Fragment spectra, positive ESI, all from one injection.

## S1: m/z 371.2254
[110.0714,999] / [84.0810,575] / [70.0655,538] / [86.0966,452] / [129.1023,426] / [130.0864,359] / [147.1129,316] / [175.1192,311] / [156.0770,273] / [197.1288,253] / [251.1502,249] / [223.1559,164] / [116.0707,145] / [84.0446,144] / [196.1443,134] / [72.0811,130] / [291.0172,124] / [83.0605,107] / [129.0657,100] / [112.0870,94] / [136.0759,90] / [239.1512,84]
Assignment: By mass alone: 156.0770 C6H10N3O2+, 147.1129 C6H15N2O2+, 136.0759 C8H10NO+, 130.0864 C6H12NO2+, 129.1023 C6H13N2O+, 129.0657 C5H9N2O2+, 116.0707 C5H10NO2+, 112.0870 C5H10N3+, 110.0714 C5H8N3+, 86.0966 C5H12N+, 84.0810 C5H10N+, 84.0446 C4H6NO+, 83.0605 C4H7N2+, 72.0811 C4H10N+, 70.0655 C4H8N+. Commonly read as 110.0714 (histidine immonium), 86.0966 (leucine or isoleucine immonium), 84.0810 (lysine or pipecolate immonium), though other structures fit. tR 19 s.

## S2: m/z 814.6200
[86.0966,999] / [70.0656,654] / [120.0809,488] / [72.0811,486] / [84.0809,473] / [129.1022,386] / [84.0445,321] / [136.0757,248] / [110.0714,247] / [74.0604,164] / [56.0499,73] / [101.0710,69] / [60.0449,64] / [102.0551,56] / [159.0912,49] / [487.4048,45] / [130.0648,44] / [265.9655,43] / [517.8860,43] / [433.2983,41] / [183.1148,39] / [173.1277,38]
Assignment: By mass alone: 120.0809 C8H10N+, 110.0714 C5H8N3+, 102.0551 C4H8NO2+, 101.0710 C4H9N2O+, 86.0966 C5H12N+, 84.0809 C5H10N+, 84.0445 C4H6NO+, 74.0604 C3H8NO+, 72.0811 C4H10N+, 70.0656 C4H8N+, 60.0449 C2H6NO+, 56.0499 C3H6N+. Commonly read as 120.0809 (phenylalanine immonium), 110.0714 (histidine immonium), 86.0966 (leucine or isoleucine immonium), though other structures fit. tR 287 s.

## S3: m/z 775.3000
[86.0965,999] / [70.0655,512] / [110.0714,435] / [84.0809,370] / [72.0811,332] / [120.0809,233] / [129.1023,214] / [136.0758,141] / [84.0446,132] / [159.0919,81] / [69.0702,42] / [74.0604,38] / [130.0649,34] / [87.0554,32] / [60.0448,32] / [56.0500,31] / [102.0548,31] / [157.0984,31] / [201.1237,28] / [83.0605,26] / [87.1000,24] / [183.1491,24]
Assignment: By mass alone: 159.0919 C10H11N2+, 136.0758 C8H10NO+, 129.1023 C6H13N2O+, 120.0809 C8H10N+, 110.0714 C5H8N3+, 86.0965 C5H12N+, 84.0809 C5H10N+, 84.0446 C4H6NO+, 72.0811 C4H10N+, 70.0655 C4H8N+. Commonly read as 120.0809 (phenylalanine immonium), 110.0714 (histidine immonium), 86.0965 (leucine or isoleucine immonium), though other structures fit. tR 249 s.

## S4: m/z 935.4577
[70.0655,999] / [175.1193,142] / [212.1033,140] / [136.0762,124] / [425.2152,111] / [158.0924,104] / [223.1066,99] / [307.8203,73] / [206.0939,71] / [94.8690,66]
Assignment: By mass alone: 158.0924 C6H12N3O2+, 136.0762 C8H10NO+, 70.0655 C4H8N+. Commonly read as 70.0655 (proline immonium), though other structures fit. tR 137 s.

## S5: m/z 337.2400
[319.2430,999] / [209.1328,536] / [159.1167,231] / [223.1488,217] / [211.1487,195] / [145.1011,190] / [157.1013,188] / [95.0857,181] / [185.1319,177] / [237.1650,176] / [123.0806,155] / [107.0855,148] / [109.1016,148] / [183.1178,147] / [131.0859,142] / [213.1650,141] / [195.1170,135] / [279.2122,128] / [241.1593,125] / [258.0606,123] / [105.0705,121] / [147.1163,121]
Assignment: By mass alone: 159.1167 C12H15+, 147.1163 C11H15+, 145.1011 C11H13+, 131.0859 C10H11+, 123.0806 C8H11O+, 109.1016 C8H13+, 107.0855 C8H11+, 105.0705 C8H9+, 95.0857 C7H11+. tR 313 s.

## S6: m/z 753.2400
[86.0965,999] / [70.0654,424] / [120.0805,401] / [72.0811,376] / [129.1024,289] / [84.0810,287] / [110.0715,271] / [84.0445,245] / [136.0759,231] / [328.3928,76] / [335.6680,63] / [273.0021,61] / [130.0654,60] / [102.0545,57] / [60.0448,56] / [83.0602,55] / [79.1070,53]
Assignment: By mass alone: 136.0759 C8H10NO+, 130.0654 C9H8N+, 129.1024 C6H13N2O+, 120.0805 C8H10N+, 110.0715 C5H8N3+, 102.0545 C4H8NO2+, 86.0965 C5H12N+, 84.0810 C5H10N+, 84.0445 C4H6NO+, 83.0602 C4H7N2+, 72.0811 C4H10N+, 70.0654 C4H8N+, 60.0448 C2H6NO+. Commonly read as 136.0759 (tyrosine immonium), 120.0805 (phenylalanine immonium), 110.0715 (histidine immonium), though other structures fit. tR 325 s.

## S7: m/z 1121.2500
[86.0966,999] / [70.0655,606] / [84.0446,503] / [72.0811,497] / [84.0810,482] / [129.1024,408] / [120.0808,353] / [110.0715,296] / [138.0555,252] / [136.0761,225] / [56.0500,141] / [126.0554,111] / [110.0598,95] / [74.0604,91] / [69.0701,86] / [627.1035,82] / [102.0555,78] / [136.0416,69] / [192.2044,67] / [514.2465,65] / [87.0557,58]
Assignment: By mass alone: 138.0555 C7H8NO2+, 136.0761 C8H10NO+, 129.1024 C6H13N2O+, 126.0554 C6H8NO2+, 120.0808 C8H10N+, 110.0715 C5H8N3+, 102.0555 C4H8NO2+, 87.0557 C3H7N2O+, 86.0966 C5H12N+, 84.0810 C5H10N+, 84.0446 C4H6NO+, 74.0604 C3H8NO+, 72.0811 C4H10N+, 70.0655 C4H8N+, 69.0701 C5H9+, 56.0500 C3H6N+. Commonly read as 136.0761 (tyrosine immonium), 120.0808 (phenylalanine immonium), 110.0715 (histidine immonium), though other structures fit. tR 288 s.

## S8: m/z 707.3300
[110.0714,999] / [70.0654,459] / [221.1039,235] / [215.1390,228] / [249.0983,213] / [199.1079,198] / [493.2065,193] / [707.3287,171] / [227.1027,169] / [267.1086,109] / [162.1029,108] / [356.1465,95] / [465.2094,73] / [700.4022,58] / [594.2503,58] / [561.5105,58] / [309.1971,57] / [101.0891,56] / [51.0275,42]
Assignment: By mass alone: 110.0714 C5H8N3+, 70.0654 C4H8N+. Commonly read as 110.0714 (histidine immonium), 70.0654 (proline immonium), though other structures fit. tR 74 s.

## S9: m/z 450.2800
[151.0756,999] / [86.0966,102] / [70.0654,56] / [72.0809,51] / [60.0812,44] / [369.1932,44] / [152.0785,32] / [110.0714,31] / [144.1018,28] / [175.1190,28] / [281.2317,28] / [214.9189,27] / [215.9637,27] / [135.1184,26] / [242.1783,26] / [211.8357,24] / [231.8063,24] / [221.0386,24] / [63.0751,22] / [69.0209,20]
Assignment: By mass alone: 86.0966 C5H12N+, 72.0809 C4H10N+, 70.0654 C4H8N+. tR 252 s.

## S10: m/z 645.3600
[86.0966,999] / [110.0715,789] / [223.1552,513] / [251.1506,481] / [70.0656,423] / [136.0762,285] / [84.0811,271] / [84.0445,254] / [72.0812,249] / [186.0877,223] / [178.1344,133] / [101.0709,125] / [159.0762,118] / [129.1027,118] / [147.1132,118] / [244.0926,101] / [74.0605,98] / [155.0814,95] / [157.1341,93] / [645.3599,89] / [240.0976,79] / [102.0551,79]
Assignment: By mass alone: 159.0762 C6H11N2O3+, 157.1341 C8H17N2O+, 147.1132 C6H15N2O2+, 136.0762 C8H10NO+, 129.1027 C6H13N2O+, 110.0715 C5H8N3+, 102.0551 C4H8NO2+, 101.0709 C4H9N2O+, 86.0966 C5H12N+, 84.0811 C5H10N+, 84.0445 C4H6NO+, 74.0605 C3H8NO+, 72.0812 C4H10N+, 70.0656 C4H8N+. Commonly read as 136.0762 (tyrosine immonium), 110.0715 (histidine immonium), 86.0966 (leucine or isoleucine immonium), though other structures fit. tR 122 s.

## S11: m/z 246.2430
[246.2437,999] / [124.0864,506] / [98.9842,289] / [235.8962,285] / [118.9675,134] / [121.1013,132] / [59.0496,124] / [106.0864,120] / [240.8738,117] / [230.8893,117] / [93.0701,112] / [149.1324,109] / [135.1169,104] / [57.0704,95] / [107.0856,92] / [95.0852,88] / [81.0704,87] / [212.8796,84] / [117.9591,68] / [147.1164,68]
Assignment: Ion formula probably C14H32NO2+. This ion alone may not settle the call. tR 407 s.

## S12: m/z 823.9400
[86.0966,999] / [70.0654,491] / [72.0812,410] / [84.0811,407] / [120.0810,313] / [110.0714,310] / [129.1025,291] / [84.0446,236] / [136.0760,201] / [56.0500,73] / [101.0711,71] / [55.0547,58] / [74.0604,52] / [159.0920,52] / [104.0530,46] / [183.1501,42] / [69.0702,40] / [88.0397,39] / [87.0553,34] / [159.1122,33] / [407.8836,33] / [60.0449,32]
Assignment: By mass alone: 159.0920 C10H11N2+, 136.0760 C8H10NO+, 129.1025 C6H13N2O+, 120.0810 C8H10N+, 110.0714 C5H8N3+, 101.0711 C4H9N2O+, 86.0966 C5H12N+, 84.0811 C5H10N+, 84.0446 C4H6NO+, 74.0604 C3H8NO+, 72.0812 C4H10N+, 70.0654 C4H8N+, 56.0500 C3H6N+, 55.0547 C4H7+. Commonly read as 136.0760 (tyrosine immonium), 120.0810 (phenylalanine immonium), 110.0714 (histidine immonium), though other structures fit. tR 290 s.

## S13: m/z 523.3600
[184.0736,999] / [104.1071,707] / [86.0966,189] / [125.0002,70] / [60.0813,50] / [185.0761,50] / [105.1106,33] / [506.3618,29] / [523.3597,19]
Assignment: The ion is C26H53NO7P+. What was isolated is the M+1 isotope of that ion. tR 433 s.

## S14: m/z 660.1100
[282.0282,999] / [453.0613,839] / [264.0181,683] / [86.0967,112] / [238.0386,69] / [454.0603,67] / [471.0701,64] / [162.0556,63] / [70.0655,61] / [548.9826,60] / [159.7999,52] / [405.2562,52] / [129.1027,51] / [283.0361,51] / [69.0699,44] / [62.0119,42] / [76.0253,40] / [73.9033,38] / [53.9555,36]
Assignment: By mass alone: 129.1027 C6H13N2O+, 86.0967 C5H12N+, 70.0655 C4H8N+. tR 80 s.

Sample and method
Source: Mus musculus
Acquired on: Q Exactive
Run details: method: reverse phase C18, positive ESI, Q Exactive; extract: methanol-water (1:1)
Project: ABX 3D Mouse Plates 1-16
